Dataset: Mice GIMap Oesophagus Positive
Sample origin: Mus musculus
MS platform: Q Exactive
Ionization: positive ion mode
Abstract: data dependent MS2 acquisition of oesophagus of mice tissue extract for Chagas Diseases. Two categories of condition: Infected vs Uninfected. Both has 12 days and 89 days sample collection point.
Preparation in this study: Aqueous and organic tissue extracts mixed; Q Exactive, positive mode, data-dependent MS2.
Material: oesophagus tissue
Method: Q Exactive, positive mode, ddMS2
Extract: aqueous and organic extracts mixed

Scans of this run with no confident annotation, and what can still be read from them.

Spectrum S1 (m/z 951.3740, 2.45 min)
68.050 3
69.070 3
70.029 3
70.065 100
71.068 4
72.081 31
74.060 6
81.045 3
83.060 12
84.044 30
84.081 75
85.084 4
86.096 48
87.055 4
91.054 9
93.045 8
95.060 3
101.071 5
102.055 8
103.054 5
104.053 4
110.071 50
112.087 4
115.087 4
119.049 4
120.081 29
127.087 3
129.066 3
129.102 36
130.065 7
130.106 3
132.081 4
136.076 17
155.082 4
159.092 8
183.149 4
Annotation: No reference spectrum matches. No formula scored well. By mass alone: 159.092 C10H11N2+, 136.076 C8H10NO+, 130.065 C9H8N+, 129.102 C6H13N2O+, 120.081 C8H10N+, 110.071 C5H8N3+, 103.054 C8H7+, 102.055 C4H8NO2+, 93.045 C5H5N2+, 91.054 C7H7+, 86.096 C5H12N+, 84.081 C5H10N+, 84.044 C4H6NO+, 83.060 C4H7N2+, 74.060 C3H8NO+, 72.081 C4H10N+, 70.065 C4H8N+.

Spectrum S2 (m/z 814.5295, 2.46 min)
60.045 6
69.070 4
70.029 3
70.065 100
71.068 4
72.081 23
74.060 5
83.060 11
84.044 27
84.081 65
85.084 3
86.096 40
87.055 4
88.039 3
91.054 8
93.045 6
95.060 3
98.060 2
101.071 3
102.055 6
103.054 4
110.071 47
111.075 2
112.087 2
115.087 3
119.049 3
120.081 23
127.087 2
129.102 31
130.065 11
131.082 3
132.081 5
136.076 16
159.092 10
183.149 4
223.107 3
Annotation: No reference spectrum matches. No formula scored well. By mass alone: 159.092 C10H11N2+, 136.076 C8H10NO+, 130.065 C9H8N+, 129.102 C6H13N2O+, 120.081 C8H10N+, 110.071 C5H8N3+, 102.055 C4H8NO2+, 93.045 C5H5N2+, 91.054 C7H7+, 86.096 C5H12N+, 84.081 C5H10N+, 84.044 C4H6NO+, 83.060 C4H7N2+, 74.060 C3H8NO+, 72.081 C4H10N+, 70.065 C4H8N+, 60.045 C2H6NO+.

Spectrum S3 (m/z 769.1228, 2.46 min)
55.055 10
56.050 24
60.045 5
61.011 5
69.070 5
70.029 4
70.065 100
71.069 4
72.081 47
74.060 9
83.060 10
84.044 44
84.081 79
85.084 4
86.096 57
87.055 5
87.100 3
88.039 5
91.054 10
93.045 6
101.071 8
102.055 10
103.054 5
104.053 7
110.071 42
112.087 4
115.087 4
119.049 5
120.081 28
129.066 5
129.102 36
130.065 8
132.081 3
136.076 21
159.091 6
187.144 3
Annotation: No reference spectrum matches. No formula scored well. By mass alone: 159.091 C10H11N2+, 136.076 C8H10NO+, 130.065 C9H8N+, 129.102 C6H13N2O+, 120.081 C8H10N+, 110.071 C5H8N3+, 102.055 C4H8NO2+, 101.071 C4H9N2O+, 93.045 C5H5N2+, 91.054 C7H7+, 88.039 C3H6NO2+, 87.055 C3H7N2O+, 86.096 C5H12N+, 84.081 C5H10N+, 84.044 C4H6NO+, 83.060 C4H7N2+, 74.060 C3H8NO+, 72.081 C4H10N+, 70.065 C4H8N+, 69.070 C5H9+, 60.045 C2H6NO+, 56.050 C3H6N+, 55.055 C4H7+.
